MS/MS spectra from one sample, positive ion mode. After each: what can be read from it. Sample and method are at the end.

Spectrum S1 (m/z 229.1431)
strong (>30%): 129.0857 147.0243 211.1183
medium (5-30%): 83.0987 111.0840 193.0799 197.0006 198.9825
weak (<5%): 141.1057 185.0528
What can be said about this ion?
Tentative composition C12H21O4+. This scan alone may not settle the call. Much of the strong signal is not assigned to this ion. RT 912 s.

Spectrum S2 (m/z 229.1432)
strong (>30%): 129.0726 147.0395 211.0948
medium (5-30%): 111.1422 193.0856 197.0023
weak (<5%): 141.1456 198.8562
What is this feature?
Ion formula C12H21O4+; adduct and structure open. This scan alone may not settle the call. Much of the strong signal is not assigned to this ion. RT 913 s.

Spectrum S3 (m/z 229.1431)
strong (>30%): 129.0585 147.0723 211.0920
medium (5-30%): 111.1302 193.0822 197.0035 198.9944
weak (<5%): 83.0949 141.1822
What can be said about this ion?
Tentative composition C12H21O4+. This scan alone may not settle the call. Much of the strong signal is not assigned to this ion. RT 914 s.

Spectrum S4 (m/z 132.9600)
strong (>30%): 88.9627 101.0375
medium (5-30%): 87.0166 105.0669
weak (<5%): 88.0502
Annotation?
Reads as inorganic or metal-containing ion. This scan alone may not settle the call. Estimated probability 0.78. RT 915 s.

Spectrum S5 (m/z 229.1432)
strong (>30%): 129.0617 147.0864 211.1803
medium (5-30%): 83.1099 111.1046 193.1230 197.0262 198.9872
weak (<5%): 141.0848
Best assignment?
Tentative composition C12H21O4+. This scan alone may not settle the call. Much of the strong signal is not assigned to this ion. RT 917 s.

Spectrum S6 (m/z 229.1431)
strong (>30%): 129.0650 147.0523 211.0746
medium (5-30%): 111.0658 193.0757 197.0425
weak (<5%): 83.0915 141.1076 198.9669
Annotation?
Tentative composition C12H21O4+. This scan alone may not settle the call. Much of the strong signal is not assigned to this ion. RT 923 s.

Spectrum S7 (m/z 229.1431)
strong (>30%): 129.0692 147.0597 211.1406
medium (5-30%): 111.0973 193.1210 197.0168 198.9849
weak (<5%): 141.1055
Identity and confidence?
Tentative composition C12H21O4+. This scan alone may not settle the call. Much of the strong signal is not assigned to this ion. RT 928 s.

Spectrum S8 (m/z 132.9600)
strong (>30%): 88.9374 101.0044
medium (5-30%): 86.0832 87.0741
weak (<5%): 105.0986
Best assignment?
Reads as inorganic or metal-containing ion. This scan alone may not settle the call. Estimated probability 0.78. RT 934 s.

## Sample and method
Organism: Homo sapiens
Instrument: LTQ Orbitrap Velos (Thermo Scientific)
This injection: material: maternal plasma
Dataset: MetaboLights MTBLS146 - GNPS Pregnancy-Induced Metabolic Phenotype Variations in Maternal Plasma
